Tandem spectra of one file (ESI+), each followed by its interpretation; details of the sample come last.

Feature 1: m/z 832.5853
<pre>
184.073 : 1.000
146.981 : 0.752
649.510 : 0.230
647.497 : 0.153
832.575 : 0.144 <precursor>
650.500 : 0.125
830.550 : 0.124
648.504 : 0.116 <C39H71NO4P+>
771.479 : 0.103
627.530 : 0.094
774.515 : 0.081
773.503 : 0.079 <C45H74O8P+>
773.475 : 0.062
772.484 : 0.059
780.551 : 0.056 <C44H79NO8P+>
164.987 : 0.053
185.068 : 0.047
646.492 : 0.045 <C39H69NO4P+>
</pre>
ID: Ion C48H83NO8P+, likely [M+H]+ of C48H82NO8P; structure open. Likely class: Glycerophospholipids. Eluted at 8.5 min.

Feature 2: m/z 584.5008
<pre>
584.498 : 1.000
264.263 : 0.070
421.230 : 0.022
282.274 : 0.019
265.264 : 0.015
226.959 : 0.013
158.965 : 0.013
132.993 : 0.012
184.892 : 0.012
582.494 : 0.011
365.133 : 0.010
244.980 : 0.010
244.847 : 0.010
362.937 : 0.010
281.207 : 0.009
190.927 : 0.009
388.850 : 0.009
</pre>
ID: Best ion formula, uncertain: C38H66NO3+. A better scan would help confirm this. Eluted at 9.1 min.

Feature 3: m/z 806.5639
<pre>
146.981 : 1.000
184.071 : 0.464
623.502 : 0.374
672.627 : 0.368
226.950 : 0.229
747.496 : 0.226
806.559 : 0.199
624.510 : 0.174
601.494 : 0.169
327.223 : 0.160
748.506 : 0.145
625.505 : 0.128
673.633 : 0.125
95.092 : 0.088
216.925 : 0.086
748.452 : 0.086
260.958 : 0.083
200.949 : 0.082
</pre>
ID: Best ion formula, uncertain: C46H81NO8P+. Eluted at 9.6 min.

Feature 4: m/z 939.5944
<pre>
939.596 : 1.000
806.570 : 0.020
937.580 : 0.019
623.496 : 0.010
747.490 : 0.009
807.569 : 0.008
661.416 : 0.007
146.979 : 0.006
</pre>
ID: Best ion formula, uncertain: C49H89NaO13P+. A better scan would help confirm this. Eluted at 8.6 min.

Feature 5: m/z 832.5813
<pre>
184.072 : 1.000
146.981 : 0.536 <C2H5NaO4P+>
649.515 : 0.334
832.584 : 0.161 <precursor>
773.513 : 0.154 <C43H75NaO8P+>
650.522 : 0.137
627.537 : 0.114
647.499 : 0.078
774.506 : 0.074 <C42H74NNaO8P+>
649.441 : 0.064
651.530 : 0.053
648.507 : 0.051
185.080 : 0.050 <C9H13O4+>
421.221 : 0.043
646.490 : 0.038
771.485 : 0.038
830.580 : 0.036
491.223 : 0.032
</pre>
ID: Best ion formula, uncertain: C46H84NNaO8P+. Eluted at 8.7 min.

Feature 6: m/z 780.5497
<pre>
184.073 : 1.000
146.981 : 0.503 <C2H5NaO4P+>
597.491 : 0.244
780.547 : 0.172 <precursor>
721.485 : 0.167
575.503 : 0.125
598.486 : 0.107
722.487 : 0.068
576.500 : 0.061
</pre>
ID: Best ion formula, uncertain: C42H80NNaO8P+. Likely class: Glycerophospholipids. Eluted at 9.1 min.

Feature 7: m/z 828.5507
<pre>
184.071 : 1.000 <C5H15NO4P+>
645.487 : 0.388
146.980 : 0.272
828.550 : 0.231 <precursor>
769.478 : 0.206 <C45H70O8P+>
646.489 : 0.181
425.215 : 0.150
623.498 : 0.097
770.482 : 0.092
421.245 : 0.075
184.040 : 0.060 <C11H6NO2+>
624.509 : 0.056
185.078 : 0.049
421.197 : 0.048
421.165 : 0.046
646.426 : 0.045
645.388 : 0.042 <C37H58O7P+>
647.467 : 0.038
</pre>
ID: Ion C48H79NO8P+, likely [M+H]+ of C48H78NO8P; structure open. Likely class: Glycerophospholipids. Eluted at 6.8 min.

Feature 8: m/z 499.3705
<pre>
273.179 : 1.000 <C16H26NaO2+>
274.182 : 0.211
158.965 : 0.200
271.165 : 0.114 <C16H24NaO2+>
226.951 : 0.107
470.408 : 0.042
497.385 : 0.038
272.168 : 0.034
184.076 : 0.032
</pre>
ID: Best ion formula, uncertain: C30H52NaO4+. Eluted at 9.1 min.
Candidates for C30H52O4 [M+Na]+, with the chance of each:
CCC=CCC=CCC=CCCCCCC(=O)OC(CCCCCC)CCCCCCC(=O)O 0.16
9-tetradecanoyloxyhexadeca-7,10,13-trienoic acid, CCC=CCC=CC(C=CCCCCCC(=O)O)OC(=O)CCCCCCCCCCCCC 0.04
none of these 0.80

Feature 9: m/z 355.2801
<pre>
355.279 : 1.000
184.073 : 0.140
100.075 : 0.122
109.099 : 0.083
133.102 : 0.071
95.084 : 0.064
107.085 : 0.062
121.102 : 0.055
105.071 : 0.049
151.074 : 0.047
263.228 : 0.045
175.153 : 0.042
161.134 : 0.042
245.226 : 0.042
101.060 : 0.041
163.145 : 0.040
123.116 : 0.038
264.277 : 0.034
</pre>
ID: Fragments with one fitting formula: 121.102 C9H13+. Formula: undetermined. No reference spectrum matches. Eluted at 6.9 min.

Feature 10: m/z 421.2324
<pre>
421.229 : 1.000 <precursor>
321.143 : 0.827 <C12H27NaO6P+>
221.056 : 0.731
146.983 : 0.600 <C4H4O4P+>
351.230 : 0.544 <C17H36O5P+>
203.038 : 0.230
169.103 : 0.147
322.149 : 0.117
322.129 : 0.110
315.213 : 0.109
352.217 : 0.109
230.164 : 0.109
109.095 : 0.092
255.108 : 0.092
241.102 : 0.090
199.150 : 0.087
300.122 : 0.087
305.226 : 0.085 <C16H34O3P+>
</pre>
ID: Likely Tri(butoxyethyl)phosphate, CCCCOCCOP(=O)(OCCOCCCC)OCCOCCCC (C18H39O7P, [M+Na]+). Likely class: Organic phosphoric acids and derivatives. Eluted at 4.4 min.
Candidates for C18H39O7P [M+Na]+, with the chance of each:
Tri(butoxyethyl)phosphate, CCCCOCCOP(=O)(OCCOCCCC)OCCOCCCC 0.82
none of these 0.18

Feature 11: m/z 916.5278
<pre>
780.548 : 1.000
259.171 : 0.815 <C17H23O2+>
146.979 : 0.720
597.490 : 0.561 <C39H65O4+>
721.474 : 0.554 <C37H69O13+>
781.565 : 0.487
471.235 : 0.406
472.239 : 0.352 <C19H38NO12+>
722.465 : 0.352
415.173 : 0.344 <C23H27O7+>
527.298 : 0.310
575.505 : 0.298 <C37H67O4+>
598.480 : 0.267 <C38H64NO4+>
721.426 : 0.260
782.580 : 0.206
260.173 : 0.177
164.996 : 0.126
416.172 : 0.125
</pre>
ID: Best ion formula, uncertain: C46H78NO17+. A better scan would help confirm this. Eluted at 8.7 min.

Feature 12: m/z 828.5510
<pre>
184.071 : 1.000
645.486 : 0.552
146.982 : 0.454
646.491 : 0.280
769.477 : 0.240 <C43H71NaO8P+>
828.559 : 0.188
770.480 : 0.111
623.497 : 0.107
624.508 : 0.068
769.396 : 0.065
647.493 : 0.061
185.076 : 0.057
513.232 : 0.056
146.950 : 0.052
771.469 : 0.050
164.992 : 0.038
771.519 : 0.032
</pre>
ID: Best ion formula, uncertain: C46H80NNaO8P+. Likely class: Glycerophospholipids. Eluted at 7.0 min.

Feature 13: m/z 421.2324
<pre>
421.235 : 1.000 <precursor>
146.981 : 0.819 <C2H5NaO4P+>
321.134 : 0.749
221.055 : 0.408
203.045 : 0.282
211.074 : 0.102
141.088 : 0.094 <C6H14NaO2+>
322.152 : 0.092
187.086 : 0.084
100.076 : 0.069
129.106 : 0.068
164.985 : 0.068
189.140 : 0.067
291.146 : 0.067
158.093 : 0.064
254.152 : 0.064
121.086 : 0.063 <C5H13O3+>
222.057 : 0.063
</pre>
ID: Likely Tri(butoxyethyl)phosphate, CCCCOCCOP(=O)(OCCOCCCC)OCCOCCCC (C18H39O7P, [M+Na]+). Likely class: Organic phosphoric acids and derivatives. Eluted at 3.3 min.
Candidates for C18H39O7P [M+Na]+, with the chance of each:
Tri(butoxyethyl)phosphate, CCCCOCCOP(=O)(OCCOCCCC)OCCOCCCC 0.81
tris[2-(2-methylpropoxy)ethyl] phosphate, CC(C)COCCOP(=O)(OCCOCC(C)C)OCCOCC(C)C 0.07
none of these 0.12

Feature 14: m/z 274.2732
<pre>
274.274 : 1.000 <precursor>
256.261 : 0.137 <C16H34NO+>
106.087 : 0.102 <C4H12NO2+>
102.091 : 0.059 <C5H12NO+>
257.268 : 0.038
212.237 : 0.028 <C14H30N+>
230.237 : 0.019
256.204 : 0.018
242.007 : 0.017
107.083 : 0.016
195.131 : 0.015
145.080 : 0.013
206.074 : 0.012
145.104 : 0.011
219.003 : 0.011
146.110 : 0.011
147.144 : 0.011
160.123 : 0.011
</pre>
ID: Composition C16H36NO2+; not identified further. A better scan would help confirm this. Eluted at 4.8 min.
Candidates, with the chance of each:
Palmitic acid, CCCCCCCCCCCCCCCC(=O)O as [M+NH4]+ 0.30
Lauryldiethanolamine, CCCCCCCCCCCCN(CCO)CCO as [M+H]+ 0.08
none of these 0.62

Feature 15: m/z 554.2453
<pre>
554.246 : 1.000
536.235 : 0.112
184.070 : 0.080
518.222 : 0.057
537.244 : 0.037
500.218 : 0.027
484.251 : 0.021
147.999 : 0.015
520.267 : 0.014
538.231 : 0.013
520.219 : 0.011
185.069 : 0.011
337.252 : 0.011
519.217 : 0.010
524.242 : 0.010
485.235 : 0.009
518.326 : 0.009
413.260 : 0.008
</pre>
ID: Mass differences fit H2O to 536.235, 2 H2O to 518.222. Candidate ion formulas, none certain: C30H34F2N3O5+ (score 0.17, explains 92%); C29H36N3O8+ (score 0.12, explains 89%). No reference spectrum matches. Eluted at 4.3 min.

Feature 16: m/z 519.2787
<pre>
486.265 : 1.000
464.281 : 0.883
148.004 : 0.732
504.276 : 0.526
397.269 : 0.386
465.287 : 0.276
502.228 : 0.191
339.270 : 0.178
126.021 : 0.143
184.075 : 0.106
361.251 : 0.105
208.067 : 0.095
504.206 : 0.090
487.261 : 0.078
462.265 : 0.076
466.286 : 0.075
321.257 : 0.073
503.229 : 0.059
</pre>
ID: Best ion formula, uncertain: C27H44NaO6S+. Another ion of the same compound would help confirm this. Much of the strong signal is not assigned to this ion. Eluted at 4.8 min.

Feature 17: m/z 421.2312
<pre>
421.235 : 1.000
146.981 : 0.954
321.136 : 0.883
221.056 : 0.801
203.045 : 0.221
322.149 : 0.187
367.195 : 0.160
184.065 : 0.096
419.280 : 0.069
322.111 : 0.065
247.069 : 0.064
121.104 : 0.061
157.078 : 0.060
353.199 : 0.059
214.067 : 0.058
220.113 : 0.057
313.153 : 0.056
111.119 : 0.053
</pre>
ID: Ion C18H39NaO7P+, likely [M+Na]+ of C18H39O7P; structure open. Eluted at 6.7 min.

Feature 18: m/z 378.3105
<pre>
305.291 : 1.000 <C20H37N2+>
378.309 : 0.457 <precursor>
332.303 : 0.424 <C21H38N3+>
334.323 : 0.260 <C21H40N3+>
202.165 : 0.143
306.292 : 0.123
161.135 : 0.093
333.303 : 0.092
358.281 : 0.083
216.182 : 0.079
240.268 : 0.079 <C16H34N+>
95.057 : 0.077
215.130 : 0.076
95.093 : 0.061
110.068 : 0.059
195.132 : 0.059
229.196 : 0.059 <C17H25+>
361.287 : 0.058 <C22H37N2O2+>
</pre>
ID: Ion C22H40N3O2+, likely [M+H]+ of C22H39N3O2; structure open. Likely class: Carboxylic acids and derivatives. A better scan would help confirm this. Eluted at 5.0 min.
Candidates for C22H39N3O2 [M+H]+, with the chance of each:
CCCCCCCCCCCCCCCC1NC(C(=O)O)Cc2[nH]cnc21 (in silico) 0.17
none of these 0.83

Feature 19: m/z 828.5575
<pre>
184.073 : 1.000 <C5H15NO4P+>
645.483 : 0.378
146.980 : 0.333
646.499 : 0.200
425.210 : 0.170
828.565 : 0.163
769.487 : 0.154
646.424 : 0.112
770.477 : 0.108 <C44H69NO8P+>
769.406 : 0.092
185.076 : 0.084
623.497 : 0.069
624.503 : 0.067
623.439 : 0.066 <C36H64O6P+>
421.230 : 0.064
104.107 : 0.059 <C5H14NO+>
645.368 : 0.054
647.490 : 0.054
</pre>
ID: Best ion formula, uncertain: C48H79NO8P+. Likely class: Glycerophospholipids. Eluted at 6.8 min.

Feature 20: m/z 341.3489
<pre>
341.350 : 1.000 <precursor>
324.326 : 0.781 <C21H42NO+>
256.264 : 0.301 <C16H34NO+>
239.236 : 0.227 <C16H31O+>
325.325 : 0.143
109.099 : 0.086
327.079 : 0.084
103.125 : 0.083
264.265 : 0.081
105.033 : 0.069
257.253 : 0.065
95.085 : 0.056 <C7H11+>
240.232 : 0.053 <C15H30NO+>
267.106 : 0.044
321.162 : 0.041
324.127 : 0.039
241.053 : 0.038
339.278 : 0.038
</pre>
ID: Ion C21H45N2O+, likely [M+H]+ of C21H44N2O; structure open. A better scan would help confirm this. Eluted at 5.7 min.
Candidates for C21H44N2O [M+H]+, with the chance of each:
N-(3-aminopropyl)octadecanamide, CCCCCCCCCCCCCCCCCC(=O)NCCCN 0.10
none of these 0.90

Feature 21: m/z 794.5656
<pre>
184.073 : 1.000 <C5H15NO4P+>
146.981 : 0.337
623.496 : 0.105
780.553 : 0.104 <C44H79NO8P+>
597.491 : 0.081 <C39H65O4+>
185.076 : 0.075
794.562 : 0.075 <precursor>
721.486 : 0.072 <C41H70O8P+>
164.991 : 0.067
226.944 : 0.058
601.505 : 0.057
747.506 : 0.056
216.924 : 0.049
735.473 : 0.044
611.512 : 0.044
146.954 : 0.042
575.496 : 0.040
589.523 : 0.038
</pre>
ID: Ion C45H81NO8P+, likely [M+H]+ of C45H80NO8P; structure open. Likely class: Glycerophospholipids. Eluted at 8.8 min.

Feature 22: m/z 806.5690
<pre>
184.073 : 1.000
146.981 : 0.953 <C2H5NaO4P+>
623.501 : 0.507
806.564 : 0.365 <precursor>
747.488 : 0.282 <C41H73NaO8P+>
601.519 : 0.231
624.505 : 0.213
748.497 : 0.145
602.512 : 0.091
164.993 : 0.082
625.506 : 0.070
621.487 : 0.066
200.956 : 0.056
226.954 : 0.054
421.226 : 0.049
749.512 : 0.049 <C41H75NaO8P+>
748.411 : 0.043
751.533 : 0.042
</pre>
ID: Best ion formula, uncertain: C44H82NNaO8P+. Likely class: Glycerophospholipids. Eluted at 9.1 min.

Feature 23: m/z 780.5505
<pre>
146.982 : 1.000
184.073 : 0.842
780.557 : 0.382 <precursor>
597.486 : 0.381
575.503 : 0.340 <C37H67O4+>
721.496 : 0.272
226.949 : 0.222
721.458 : 0.202
722.489 : 0.184
598.491 : 0.182
576.522 : 0.115
576.497 : 0.094 <C36H66NO4+>
164.997 : 0.091
200.950 : 0.081
148.983 : 0.073
158.965 : 0.071
599.497 : 0.071
216.916 : 0.064
</pre>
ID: Best ion formula, uncertain: C44H79NO8P+. Likely class: Glycerophospholipids. Eluted at 9.6 min.

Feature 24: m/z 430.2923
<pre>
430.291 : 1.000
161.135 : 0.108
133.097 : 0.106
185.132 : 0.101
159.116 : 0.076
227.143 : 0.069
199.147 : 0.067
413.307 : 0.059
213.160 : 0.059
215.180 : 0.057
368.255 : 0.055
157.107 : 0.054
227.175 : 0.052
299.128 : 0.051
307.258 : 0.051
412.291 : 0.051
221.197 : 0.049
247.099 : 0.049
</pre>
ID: Best ion formula, uncertain: C26H40NO4+. A better scan would help confirm this. Eluted at 4.6 min.

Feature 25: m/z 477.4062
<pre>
459.394 : 1.000 <C29H51N2O2+>
477.406 : 0.639 <precursor>
441.382 : 0.623 <C29H49N2O+>
460.398 : 0.446
442.384 : 0.159
227.187 : 0.133
379.306 : 0.125
475.357 : 0.110
175.150 : 0.107
279.229 : 0.099 <C18H31O2+>
185.168 : 0.090
457.375 : 0.084
159.115 : 0.083 <C12H15+>
255.208 : 0.081
126.014 : 0.080
126.026 : 0.080
175.119 : 0.077
227.143 : 0.075 <C16H19O+>
</pre>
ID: Best ion formula, uncertain: C29H53N2O3+. A better scan would help confirm this. Eluted at 4.5 min.

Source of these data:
Source given for the study: animalia
Acquired on: maXis
Preparation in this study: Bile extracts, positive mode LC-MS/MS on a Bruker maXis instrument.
Method: positive mode LC-MS/MS, maXis
Material: bile
Project: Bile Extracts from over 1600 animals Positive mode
